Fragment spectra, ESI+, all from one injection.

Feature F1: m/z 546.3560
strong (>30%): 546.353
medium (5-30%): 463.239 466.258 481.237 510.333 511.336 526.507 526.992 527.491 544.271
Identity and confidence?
Ion formula probably C30H48N3O6+. A better scan would help confirm this. RT 261 s.

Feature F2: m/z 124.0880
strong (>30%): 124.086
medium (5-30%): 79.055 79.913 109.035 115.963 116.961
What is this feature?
Ion formula probably C6H10N3+. A better scan would help confirm this. RT 567 s.

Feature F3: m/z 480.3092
strong (>30%): 104.109 [C5H14NO+] 339.288 [C21H39O3+ loss of C2H8NO4P] 480.308 [C23H47NO7P+ precursor]
medium (5-30%): 124.999 [C2H6O4P+] 155.013 184.074 308.302 331.147 419.261 462.297 [C23H45NO6P+ loss of H2O]
Annotation?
Ion formula probably C23H47NO7P+. RT 466 s.

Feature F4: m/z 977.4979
strong (>30%): 355.263 373.273
medium (5-30%): 185.137 [C11H21S+] 356.266 357.274 374.278 375.280 781.546 879.523 [C48H79O12S+ loss of H2O4S] 977.495 [C48H81O16S2+ precursor]
What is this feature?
Ion formula probably C48H81O16S2+. RT 297 s.

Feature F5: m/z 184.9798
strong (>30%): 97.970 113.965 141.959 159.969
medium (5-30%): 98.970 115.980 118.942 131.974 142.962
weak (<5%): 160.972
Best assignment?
Likely inorganic or metal-containing ion. RT 899 s.

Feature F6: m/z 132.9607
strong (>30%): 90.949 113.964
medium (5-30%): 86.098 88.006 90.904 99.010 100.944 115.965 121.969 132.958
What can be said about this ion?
Likely inorganic or metal-containing ion. RT 900 s.

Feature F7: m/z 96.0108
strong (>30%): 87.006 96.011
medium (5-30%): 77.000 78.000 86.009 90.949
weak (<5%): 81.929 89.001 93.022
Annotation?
Losses from the precursor: H2O to 78.000. RT 897 s.

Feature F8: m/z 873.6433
strong (>30%): 383.296 [C26H39O2+] 401.304 [C26H41O3+] 419.316 [C26H43O4+]
medium (5-30%): 337.254 [C24H33O+] 355.259 384.297 402.308 420.316 437.195 [C26H29O6+] 440.278
Best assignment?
Ion formula probably C52H89O10+. RT 419 s.

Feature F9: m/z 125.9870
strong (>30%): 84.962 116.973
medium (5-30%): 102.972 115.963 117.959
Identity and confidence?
Likely inorganic or metal-containing ion. RT 457 s.

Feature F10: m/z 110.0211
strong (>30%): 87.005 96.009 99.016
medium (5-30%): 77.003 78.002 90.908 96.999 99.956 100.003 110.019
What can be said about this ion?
Unassigned. RT 251 s.

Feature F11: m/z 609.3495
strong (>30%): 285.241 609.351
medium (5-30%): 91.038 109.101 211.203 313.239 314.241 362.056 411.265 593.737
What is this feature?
Losses from the precursor: C12H20O10 to 285.241. Fragments with one fitting formula: 91.038 C3H7O3+. RT 404 s.

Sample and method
Source: Mus musculus
Instrument: maXis
Study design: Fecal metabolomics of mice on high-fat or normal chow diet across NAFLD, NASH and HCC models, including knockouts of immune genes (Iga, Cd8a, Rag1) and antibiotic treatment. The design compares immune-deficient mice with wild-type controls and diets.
This injection: extract: ethanol-water (9:1); time: 11 months; antibiotics: none; health: NASH, obesity, HCC; treatment: high-fat diet; method: reverse phase C18, ESI positive, maXis Impact HD; material: feces; genotype: wild type; strain: C57Bl/6
Data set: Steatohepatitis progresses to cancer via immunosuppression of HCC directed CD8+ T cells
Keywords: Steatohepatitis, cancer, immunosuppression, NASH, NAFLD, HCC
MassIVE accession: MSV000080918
